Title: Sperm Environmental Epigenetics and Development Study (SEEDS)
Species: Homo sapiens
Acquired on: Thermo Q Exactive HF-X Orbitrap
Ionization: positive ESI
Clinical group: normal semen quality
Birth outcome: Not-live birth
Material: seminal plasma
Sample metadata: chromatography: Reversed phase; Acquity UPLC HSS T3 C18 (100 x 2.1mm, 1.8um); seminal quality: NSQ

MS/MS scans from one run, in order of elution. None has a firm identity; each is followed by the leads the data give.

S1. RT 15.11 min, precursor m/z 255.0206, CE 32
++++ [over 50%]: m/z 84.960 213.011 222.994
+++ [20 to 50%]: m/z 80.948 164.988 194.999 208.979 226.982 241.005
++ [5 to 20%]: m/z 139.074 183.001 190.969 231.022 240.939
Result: Likely calcium adduct ion: CaC6H15O6S+. The spectrum may be mixed.

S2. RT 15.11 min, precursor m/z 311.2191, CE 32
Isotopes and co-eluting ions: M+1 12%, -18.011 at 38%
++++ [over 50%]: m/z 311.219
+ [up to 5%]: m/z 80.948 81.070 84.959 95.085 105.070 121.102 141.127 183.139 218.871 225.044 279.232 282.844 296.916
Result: Ion formula probably C16H32NaO4+. A better scan would help confirm this.

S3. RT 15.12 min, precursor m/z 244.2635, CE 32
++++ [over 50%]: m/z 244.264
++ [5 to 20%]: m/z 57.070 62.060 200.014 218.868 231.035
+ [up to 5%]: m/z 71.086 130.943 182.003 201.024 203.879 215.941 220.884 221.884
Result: Likely formula C15H33NO ([M+H]+, ion C15H34NO+). The spectrum may be mixed.

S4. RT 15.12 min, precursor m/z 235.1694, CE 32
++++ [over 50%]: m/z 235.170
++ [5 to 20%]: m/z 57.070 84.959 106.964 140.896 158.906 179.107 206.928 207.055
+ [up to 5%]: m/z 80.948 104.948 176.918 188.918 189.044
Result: Ion formula C15H23O2+; adduct and structure open. The spectrum may be mixed.

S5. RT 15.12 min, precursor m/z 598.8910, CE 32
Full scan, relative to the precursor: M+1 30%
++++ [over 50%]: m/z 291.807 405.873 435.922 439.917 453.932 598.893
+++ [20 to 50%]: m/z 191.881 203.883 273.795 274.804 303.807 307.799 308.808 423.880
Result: Likely inorganic or metal-containing ion.

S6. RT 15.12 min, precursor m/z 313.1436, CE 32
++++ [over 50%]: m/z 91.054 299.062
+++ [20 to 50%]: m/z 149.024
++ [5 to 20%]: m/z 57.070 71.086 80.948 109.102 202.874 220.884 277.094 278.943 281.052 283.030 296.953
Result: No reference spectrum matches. No confident formula. By mass alone: 91.054 C7H7+, 71.086 C5H11+, 57.070 C4H9+. Often a marker: 91.054 (benzyl or tropylium); isomers are possible. The spectrum may be mixed.

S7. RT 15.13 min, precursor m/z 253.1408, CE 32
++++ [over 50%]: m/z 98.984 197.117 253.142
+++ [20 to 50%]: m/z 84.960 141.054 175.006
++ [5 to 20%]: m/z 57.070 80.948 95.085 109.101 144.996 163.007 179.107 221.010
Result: Ion formula probably C12H22NaO4+. This spectrum alone may not be enough to confirm it. The spectrum may be mixed.
Peaks:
  253.142 precursor
  197.117 C11H17O3+ loss of CH5NaO
  179.107 C11H15O2+ loss of CH7NaO2
  141.054 C7H9O3+
  109.101 C8H13+
  95.085 C7H11+
  57.070 C4H9+

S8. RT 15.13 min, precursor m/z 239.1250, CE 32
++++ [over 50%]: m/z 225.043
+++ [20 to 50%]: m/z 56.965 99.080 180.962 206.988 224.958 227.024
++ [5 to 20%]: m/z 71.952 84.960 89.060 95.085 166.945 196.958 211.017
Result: Likely metal adduct ion. The spectrum may be mixed.

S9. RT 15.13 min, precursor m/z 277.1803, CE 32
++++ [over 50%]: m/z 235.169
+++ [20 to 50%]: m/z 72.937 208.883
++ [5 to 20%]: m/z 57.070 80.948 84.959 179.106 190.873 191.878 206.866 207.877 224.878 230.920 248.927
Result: Ion formula probably C17H25O3+. The spectrum may be mixed.

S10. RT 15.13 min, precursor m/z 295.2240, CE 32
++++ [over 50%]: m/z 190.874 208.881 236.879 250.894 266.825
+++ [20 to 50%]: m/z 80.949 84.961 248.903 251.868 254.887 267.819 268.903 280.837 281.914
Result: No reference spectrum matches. No confident formula. The spectrum may be mixed.

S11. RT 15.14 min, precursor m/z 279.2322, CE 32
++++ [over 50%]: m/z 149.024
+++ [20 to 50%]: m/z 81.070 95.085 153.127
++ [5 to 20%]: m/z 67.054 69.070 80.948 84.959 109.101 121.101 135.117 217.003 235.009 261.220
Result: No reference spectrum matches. No confident formula. By mass alone: 153.127 C10H17O+, 135.117 C10H15+, 121.101 C9H13+, 109.101 C8H13+, 95.085 C7H11+, 81.070 C6H9+, 69.070 C5H9+, 67.054 C5H7+. The spectrum may be mixed.

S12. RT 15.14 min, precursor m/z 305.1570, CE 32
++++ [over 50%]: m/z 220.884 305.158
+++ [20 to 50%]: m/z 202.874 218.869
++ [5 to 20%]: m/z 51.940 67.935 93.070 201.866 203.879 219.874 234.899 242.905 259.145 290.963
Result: Ion formula probably C18H25O2S+. A better scan would help confirm this. Some main peaks are unassigned, so the spectrum may be mixed. The spectrum may be mixed.

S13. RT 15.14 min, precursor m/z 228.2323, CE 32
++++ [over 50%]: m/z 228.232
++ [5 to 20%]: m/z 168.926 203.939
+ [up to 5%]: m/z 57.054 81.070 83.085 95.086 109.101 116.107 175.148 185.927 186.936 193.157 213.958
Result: Ion formula C14H30NO+; adduct and structure open. A better scan would help confirm this. The spectrum may be mixed.

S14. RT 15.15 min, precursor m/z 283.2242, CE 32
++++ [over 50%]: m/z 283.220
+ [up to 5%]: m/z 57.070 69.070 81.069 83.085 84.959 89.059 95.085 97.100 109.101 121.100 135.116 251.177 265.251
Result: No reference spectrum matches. No confident formula. By mass alone: 69.070 C5H9+, 57.070 C4H9+. The spectrum may be mixed.

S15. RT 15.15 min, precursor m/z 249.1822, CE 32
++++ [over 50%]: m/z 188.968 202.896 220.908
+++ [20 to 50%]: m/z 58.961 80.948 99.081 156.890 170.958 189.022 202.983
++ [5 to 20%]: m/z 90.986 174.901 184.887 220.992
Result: Likely inorganic or metal-containing ion. The spectrum may be mixed.
